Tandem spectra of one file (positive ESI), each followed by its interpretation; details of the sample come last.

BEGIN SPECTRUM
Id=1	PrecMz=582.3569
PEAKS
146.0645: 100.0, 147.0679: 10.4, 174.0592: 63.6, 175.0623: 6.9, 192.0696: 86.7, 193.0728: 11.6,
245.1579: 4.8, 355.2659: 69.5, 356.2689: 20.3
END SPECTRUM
Tentative composition C30H50N3O6S+. The selected precursor is its M+2 isotope peak. Observed at 378 s.

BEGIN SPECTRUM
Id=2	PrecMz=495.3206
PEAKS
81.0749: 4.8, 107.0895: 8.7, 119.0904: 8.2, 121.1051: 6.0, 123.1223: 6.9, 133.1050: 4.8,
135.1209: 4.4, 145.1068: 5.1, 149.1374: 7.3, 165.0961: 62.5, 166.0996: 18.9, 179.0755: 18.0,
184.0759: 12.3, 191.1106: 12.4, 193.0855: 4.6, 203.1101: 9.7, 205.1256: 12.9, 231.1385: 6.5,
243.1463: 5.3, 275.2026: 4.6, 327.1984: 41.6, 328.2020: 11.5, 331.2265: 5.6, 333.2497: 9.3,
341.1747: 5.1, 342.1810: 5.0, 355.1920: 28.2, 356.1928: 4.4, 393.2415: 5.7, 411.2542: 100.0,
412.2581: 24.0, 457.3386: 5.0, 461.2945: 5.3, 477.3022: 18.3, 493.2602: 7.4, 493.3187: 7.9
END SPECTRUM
Tentative composition C23H48N2O7P+. Another ion of the same compound would help confirm this. Observed at 385 s.

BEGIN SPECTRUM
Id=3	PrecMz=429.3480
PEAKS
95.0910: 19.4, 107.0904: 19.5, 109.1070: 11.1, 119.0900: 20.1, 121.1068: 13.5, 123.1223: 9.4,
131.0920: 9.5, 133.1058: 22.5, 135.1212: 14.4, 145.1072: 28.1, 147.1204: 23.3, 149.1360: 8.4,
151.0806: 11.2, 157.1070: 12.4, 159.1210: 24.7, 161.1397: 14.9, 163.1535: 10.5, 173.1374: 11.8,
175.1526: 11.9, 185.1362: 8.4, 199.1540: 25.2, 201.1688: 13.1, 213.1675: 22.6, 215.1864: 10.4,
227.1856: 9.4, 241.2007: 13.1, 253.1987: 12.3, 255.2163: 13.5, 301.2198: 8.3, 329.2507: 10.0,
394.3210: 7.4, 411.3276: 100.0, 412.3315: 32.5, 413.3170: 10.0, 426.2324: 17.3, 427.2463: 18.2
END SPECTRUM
By mass alone: 161.1397 C6H17N4O+. No confident formula. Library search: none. Observed at 386 s.

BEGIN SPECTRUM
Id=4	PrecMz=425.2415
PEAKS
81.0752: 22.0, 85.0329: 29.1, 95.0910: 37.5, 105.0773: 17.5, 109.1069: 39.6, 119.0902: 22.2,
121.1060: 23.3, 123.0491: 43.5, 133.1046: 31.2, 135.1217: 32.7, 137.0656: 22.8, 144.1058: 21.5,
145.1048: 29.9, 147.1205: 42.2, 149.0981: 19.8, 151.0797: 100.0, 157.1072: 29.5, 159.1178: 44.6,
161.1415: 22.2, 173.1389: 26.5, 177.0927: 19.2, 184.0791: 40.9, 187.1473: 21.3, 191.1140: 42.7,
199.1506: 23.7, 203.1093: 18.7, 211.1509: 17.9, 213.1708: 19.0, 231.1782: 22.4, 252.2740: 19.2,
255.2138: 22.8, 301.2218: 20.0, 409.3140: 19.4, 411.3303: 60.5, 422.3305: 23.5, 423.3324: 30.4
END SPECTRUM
By mass alone: 161.1415 C6H17N4O+, 159.1178 C12H15+, 149.0981 C10H13O+. No confident formula. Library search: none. Observed at 386 s.

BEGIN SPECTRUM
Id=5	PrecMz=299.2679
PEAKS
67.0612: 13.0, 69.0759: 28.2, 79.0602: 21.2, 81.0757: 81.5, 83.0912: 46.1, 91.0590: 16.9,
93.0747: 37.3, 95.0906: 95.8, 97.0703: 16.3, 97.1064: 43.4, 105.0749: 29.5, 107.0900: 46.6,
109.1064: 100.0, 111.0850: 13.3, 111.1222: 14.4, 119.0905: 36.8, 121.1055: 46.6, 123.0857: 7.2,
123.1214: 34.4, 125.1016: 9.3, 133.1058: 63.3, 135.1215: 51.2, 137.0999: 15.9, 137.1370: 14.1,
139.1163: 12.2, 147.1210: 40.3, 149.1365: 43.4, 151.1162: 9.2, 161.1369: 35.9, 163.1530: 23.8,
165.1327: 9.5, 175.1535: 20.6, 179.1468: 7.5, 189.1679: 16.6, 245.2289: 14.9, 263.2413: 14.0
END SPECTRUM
Tentative composition C17H35N2O2+. This spectrum alone may not be enough to confirm it. Much of the strong signal is not assigned to this ion. Observed at 403 s.

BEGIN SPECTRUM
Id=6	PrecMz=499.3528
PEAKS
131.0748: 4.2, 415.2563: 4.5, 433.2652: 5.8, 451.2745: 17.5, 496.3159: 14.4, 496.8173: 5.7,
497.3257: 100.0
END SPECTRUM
Tentative composition C23H52N2O7P+. Another ion of the same compound would help confirm this. Observed at 421 s.

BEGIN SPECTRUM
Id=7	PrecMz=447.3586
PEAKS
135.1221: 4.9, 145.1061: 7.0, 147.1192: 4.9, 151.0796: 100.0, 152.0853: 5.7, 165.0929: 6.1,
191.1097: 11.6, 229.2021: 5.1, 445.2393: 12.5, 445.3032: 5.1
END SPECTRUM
Tentative composition C27H47N2O3+. Much of the strong signal is not assigned to this ion. Observed at 427 s.

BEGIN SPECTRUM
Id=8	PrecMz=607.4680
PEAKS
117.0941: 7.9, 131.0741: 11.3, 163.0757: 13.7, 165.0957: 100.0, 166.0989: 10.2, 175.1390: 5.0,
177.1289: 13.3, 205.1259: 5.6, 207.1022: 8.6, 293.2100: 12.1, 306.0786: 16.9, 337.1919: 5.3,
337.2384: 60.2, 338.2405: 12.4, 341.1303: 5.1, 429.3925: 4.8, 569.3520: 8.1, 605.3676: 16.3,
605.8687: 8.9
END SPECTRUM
Tentative composition C38H64NaO4+. Another ion of the same compound would help confirm this. Observed at 448 s.

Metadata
Species: Mus musculus
Mass spectrometer: impact
Preparation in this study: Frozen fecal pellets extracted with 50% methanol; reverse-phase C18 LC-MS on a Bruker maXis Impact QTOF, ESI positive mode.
Health: healthy
Infection phase: post
Method: LC-MS C18 positive ESI, maXis Impact
Treatment: uninfected control
Time: day 3 post-infection
Extract: 50% methanol
Latitude and longitude as deposited: 32.84 N, 117.26 W
Material: feces
Accession: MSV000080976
